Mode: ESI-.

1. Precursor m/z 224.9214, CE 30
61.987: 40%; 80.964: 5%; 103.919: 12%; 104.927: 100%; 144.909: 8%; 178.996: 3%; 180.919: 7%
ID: Likely inorganic or metal-containing ion. The spectrum may be mixed. Observed at 23 s.

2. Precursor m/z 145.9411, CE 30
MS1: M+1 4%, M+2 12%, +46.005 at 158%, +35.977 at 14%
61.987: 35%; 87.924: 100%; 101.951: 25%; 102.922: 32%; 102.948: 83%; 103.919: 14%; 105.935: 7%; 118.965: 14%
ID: Likely inorganic or metal-containing ion. Observed at 23 s.

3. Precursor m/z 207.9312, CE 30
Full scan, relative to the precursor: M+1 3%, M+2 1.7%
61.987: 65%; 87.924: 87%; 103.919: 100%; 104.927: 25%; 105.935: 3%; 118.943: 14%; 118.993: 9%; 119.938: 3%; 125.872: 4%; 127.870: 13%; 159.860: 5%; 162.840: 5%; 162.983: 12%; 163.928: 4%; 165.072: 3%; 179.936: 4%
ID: Likely inorganic or metal-containing ion. Observed at 25 s.

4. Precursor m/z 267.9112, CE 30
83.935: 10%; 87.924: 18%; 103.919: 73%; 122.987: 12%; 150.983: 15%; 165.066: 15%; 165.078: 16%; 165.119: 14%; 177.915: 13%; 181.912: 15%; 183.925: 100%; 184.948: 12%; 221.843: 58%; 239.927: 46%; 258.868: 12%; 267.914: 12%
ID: Likely inorganic or metal-containing ion. Observed at 26 s.

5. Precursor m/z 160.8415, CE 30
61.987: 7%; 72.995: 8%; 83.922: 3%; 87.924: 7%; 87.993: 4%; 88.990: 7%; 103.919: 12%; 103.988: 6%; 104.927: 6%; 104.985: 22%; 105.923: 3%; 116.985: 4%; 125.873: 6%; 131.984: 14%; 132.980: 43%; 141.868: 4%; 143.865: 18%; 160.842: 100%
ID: Likely inorganic or metal-containing ion. Observed at 26 s.

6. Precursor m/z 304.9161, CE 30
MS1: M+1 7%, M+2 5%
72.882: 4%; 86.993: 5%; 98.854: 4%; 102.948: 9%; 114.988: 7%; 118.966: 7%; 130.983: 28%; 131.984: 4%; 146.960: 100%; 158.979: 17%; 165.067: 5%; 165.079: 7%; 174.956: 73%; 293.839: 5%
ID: Likely inorganic or metal-containing ion. Observed at 26 s.

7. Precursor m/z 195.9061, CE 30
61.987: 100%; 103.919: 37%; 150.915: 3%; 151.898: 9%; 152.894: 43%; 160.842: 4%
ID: Likely inorganic or metal-containing ion. The spectrum may be mixed. Observed at 26 s.

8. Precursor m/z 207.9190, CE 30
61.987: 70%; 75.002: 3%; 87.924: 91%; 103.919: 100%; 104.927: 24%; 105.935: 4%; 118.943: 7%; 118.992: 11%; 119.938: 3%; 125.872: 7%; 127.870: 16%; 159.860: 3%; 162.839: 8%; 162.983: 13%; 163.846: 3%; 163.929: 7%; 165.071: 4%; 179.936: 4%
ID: Likely inorganic or metal-containing ion. The spectrum may be mixed. Observed at 28 s.

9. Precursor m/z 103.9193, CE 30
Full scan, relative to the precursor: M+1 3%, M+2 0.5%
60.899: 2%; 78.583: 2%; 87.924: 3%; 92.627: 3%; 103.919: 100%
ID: Likely inorganic or metal-containing ion. This scan alone may not settle the call. Observed at 28 s.

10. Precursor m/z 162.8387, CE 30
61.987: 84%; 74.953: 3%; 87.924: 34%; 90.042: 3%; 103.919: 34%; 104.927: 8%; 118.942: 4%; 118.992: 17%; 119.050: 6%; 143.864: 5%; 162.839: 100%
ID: Likely inorganic or metal-containing ion. Observed at 29 s.

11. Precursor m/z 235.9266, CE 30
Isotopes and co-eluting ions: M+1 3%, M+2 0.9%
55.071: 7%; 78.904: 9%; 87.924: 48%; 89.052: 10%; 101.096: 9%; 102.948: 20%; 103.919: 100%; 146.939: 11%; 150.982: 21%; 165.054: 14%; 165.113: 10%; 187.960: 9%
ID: Likely inorganic or metal-containing ion. Observed at 30 s.

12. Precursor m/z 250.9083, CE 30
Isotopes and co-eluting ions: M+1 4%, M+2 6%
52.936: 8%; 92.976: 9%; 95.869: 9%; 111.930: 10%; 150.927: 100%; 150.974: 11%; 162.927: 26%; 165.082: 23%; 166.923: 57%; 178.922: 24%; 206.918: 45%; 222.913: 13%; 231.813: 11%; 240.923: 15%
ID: Likely inorganic or metal-containing ion. Observed at 31 s.

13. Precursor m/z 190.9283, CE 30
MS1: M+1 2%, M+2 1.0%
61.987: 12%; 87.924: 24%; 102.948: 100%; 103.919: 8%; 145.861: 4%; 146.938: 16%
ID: Likely inorganic or metal-containing ion. Observed at 32 s.

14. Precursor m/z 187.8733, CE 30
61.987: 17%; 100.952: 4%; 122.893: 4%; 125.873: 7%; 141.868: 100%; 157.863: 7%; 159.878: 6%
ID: Likely inorganic or metal-containing ion. The spectrum may be mixed. Observed at 32 s.

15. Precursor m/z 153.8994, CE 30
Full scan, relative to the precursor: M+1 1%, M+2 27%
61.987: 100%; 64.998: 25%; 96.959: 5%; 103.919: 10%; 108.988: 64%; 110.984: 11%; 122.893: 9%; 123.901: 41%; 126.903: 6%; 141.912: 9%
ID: Likely inorganic or metal-containing ion. Observed at 32 s.

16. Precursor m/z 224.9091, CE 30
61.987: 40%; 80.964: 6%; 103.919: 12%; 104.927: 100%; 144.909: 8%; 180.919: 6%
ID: Likely inorganic or metal-containing ion. Observed at 34 s.

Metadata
MS platform: Thermo Q Exactive Orbitrap
Run details: run type: pooled QC; method: negative mode, reversed phase; chromatography: Reversed phase; Acquity UPLC HSS T3 (150 x 2.1mm,1.8um); material: Cultured cells
Data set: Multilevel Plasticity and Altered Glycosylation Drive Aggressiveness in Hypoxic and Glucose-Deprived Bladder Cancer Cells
